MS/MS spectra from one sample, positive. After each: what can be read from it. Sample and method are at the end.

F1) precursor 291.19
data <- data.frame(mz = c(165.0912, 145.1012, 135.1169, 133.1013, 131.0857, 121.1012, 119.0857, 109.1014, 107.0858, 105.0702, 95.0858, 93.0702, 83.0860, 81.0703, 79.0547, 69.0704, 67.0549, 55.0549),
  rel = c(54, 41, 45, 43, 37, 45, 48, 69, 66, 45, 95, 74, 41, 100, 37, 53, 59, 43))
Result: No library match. Formula: undetermined. Small ions: 145.1012 C11H13+, 131.0857 C10H11+, 119.0857 C9H11+, 109.1014 C8H13+, 107.0858 C8H11+, 105.0702 C8H9+, 95.0858 C7H11+, 93.0702 C7H9+, 83.0860 C6H11+, 81.0703 C6H9+, 79.0547 C6H7+, 69.0704 C5H9+, 67.0549 C5H7+. It comes off at 5.6 min.

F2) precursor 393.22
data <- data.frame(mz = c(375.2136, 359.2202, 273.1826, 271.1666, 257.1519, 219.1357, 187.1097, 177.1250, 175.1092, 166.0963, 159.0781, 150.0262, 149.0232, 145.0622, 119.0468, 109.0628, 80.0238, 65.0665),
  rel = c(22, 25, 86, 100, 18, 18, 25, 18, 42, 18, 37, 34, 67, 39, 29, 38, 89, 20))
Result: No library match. Formula: undetermined. Small ions: 149.0232 C8H5O3+. It comes off at 5.6 min.

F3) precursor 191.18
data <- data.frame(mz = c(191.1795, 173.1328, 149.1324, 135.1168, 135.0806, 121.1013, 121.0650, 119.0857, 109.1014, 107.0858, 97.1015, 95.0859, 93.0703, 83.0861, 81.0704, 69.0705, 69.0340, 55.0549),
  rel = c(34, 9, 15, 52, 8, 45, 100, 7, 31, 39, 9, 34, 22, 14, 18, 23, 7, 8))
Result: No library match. Formula: undetermined. Small ions: 149.1324 C11H17+, 119.0857 C9H11+, 109.1014 C8H13+, 107.0858 C8H11+, 97.1015 C7H13+, 95.0859 C7H11+, 93.0703 C7H9+, 83.0861 C6H11+, 81.0704 C6H9+, 69.0705 C5H9+. It comes off at 5.6 min.

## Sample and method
Organism or sample type: Euphorbiaceae
Mass spectrometer: Q-Exactive Plus
Study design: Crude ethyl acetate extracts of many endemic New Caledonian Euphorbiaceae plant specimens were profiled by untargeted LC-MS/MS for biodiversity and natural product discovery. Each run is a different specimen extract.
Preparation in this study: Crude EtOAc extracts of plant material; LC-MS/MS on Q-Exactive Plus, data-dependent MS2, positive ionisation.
Run details: material: plant crude extract; method: Q-Exactive Plus, ddMS2, positive mode; extract: ethyl acetate; setting: New Caledonia
Dataset: New Caledonian Euphorbiaceae part2
Repository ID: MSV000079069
